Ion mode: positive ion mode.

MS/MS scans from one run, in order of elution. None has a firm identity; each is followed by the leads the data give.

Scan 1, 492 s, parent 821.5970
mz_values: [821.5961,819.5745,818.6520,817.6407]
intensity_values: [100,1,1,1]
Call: Tentative composition C42H86NaO13+. Another ion of the same compound would help confirm this.

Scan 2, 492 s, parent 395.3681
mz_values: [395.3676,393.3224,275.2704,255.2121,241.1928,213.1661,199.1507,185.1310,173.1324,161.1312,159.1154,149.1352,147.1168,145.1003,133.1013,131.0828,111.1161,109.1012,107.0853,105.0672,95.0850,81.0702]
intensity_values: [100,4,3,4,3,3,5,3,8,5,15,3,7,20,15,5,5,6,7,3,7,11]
assignment: ["C29H47+ precursor",null,null,null,null,null,null,null,"C13H17+",null,null,null,"C11H15+","C11H13+","C10H13+",null,"C8H15+","C8H13+","C8H11+",null,"C7H11+","C6H9+"]
Call: Tentative composition C29H47+. Class: Steroids and steroid derivatives. Estimated probability 0.88.
Candidates, with the chance of each: 0.19 Ikshusterol, CCC(CCC(C)C1CCC2C3C(O)C=C4CC(O)CCC4(C)C3CCC12C)C(C)C as [M+H-2H2O]+; 0.04 Stigmast-4-ene-3,6-diol, CCC(CCC(C)C1CCC2C3CC(O)C4=CC(O)CCC4(C)C3CCC12C)C(C)C as [M+H-2H2O]+; 0.04 CCC(CCC(C)C1CCC2C3C=CC4=CC=CCC4(C)C3CCC12C)C(C)C as [M+H]+; 0.73 none of these

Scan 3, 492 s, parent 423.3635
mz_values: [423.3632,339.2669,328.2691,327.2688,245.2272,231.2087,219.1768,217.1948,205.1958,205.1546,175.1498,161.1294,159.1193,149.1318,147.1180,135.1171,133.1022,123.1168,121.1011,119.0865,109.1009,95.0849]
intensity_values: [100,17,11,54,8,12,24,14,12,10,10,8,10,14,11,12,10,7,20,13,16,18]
assignment: ["C30H47O+ precursor","C24H35O+",null,"C23H35O+","C18H29+",null,null,"C16H25+",null,null,null,null,null,"C11H17+",null,"C10H15+",null,"C9H15+","C9H13+",null,"C8H13+","C7H11+"]
Call: C30H47O+; most likely C30H46O as [M+H]+. No structure assigned. Estimated probability 0.83.

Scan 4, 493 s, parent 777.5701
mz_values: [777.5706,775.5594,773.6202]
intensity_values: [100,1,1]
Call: The ion is C40H82NaO12+. Another ion of the same compound would help confirm this.

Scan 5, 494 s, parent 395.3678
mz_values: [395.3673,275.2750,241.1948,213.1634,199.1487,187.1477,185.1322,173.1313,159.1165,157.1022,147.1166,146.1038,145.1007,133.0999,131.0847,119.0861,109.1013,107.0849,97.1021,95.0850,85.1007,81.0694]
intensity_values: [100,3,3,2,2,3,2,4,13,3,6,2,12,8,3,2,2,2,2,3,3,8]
assignment: ["C29H47+ precursor",null,"C18H25+","C16H21+","C15H19+","C14H19+","C14H17+","C13H17+","C12H15+",null,"C11H15+",null,"C11H13+",null,"C10H11+","C9H11+","C8H13+","C8H11+",null,"C7H11+","C6H13+","C6H9+"]
Call: Tentative composition C29H47+. Class: Steroids and steroid derivatives. Estimated probability 0.88.
Candidates, with the chance of each: 0.19 Ikshusterol, CCC(CCC(C)C1CCC2C3C(O)C=C4CC(O)CCC4(C)C3CCC12C)C(C)C as [M+H-2H2O]+; 0.04 Stigmast-4-ene-3,6-diol, CCC(CCC(C)C1CCC2C3CC(O)C4=CC(O)CCC4(C)C3CCC12C)C(C)C as [M+H-2H2O]+; 0.04 CCC(CCC(C)C1CCC2C3C=CC4=CC=CCC4(C)C3CCC12C)C(C)C as [M+H]+; 0.73 none of these

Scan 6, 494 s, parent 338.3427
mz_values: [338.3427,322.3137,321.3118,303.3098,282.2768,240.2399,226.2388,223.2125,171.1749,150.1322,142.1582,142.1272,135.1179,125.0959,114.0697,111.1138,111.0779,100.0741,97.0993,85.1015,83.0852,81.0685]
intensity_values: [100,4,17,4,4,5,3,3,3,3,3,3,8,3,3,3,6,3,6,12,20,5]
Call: The ion is C22H44NO+.

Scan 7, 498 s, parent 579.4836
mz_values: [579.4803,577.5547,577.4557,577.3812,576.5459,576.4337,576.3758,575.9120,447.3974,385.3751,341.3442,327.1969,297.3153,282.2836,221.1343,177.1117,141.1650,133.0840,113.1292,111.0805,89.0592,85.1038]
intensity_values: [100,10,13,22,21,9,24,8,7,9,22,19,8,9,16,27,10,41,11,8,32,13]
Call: Tentative composition C32H67O8+. This scan alone may not settle the call.

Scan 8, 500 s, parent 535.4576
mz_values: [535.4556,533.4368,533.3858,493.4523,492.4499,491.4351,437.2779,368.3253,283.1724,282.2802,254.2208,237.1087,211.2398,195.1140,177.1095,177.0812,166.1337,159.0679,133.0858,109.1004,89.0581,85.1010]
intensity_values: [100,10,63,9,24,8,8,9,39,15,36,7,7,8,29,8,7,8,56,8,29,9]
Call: Tentative composition C30H63O7+. This scan alone may not settle the call.
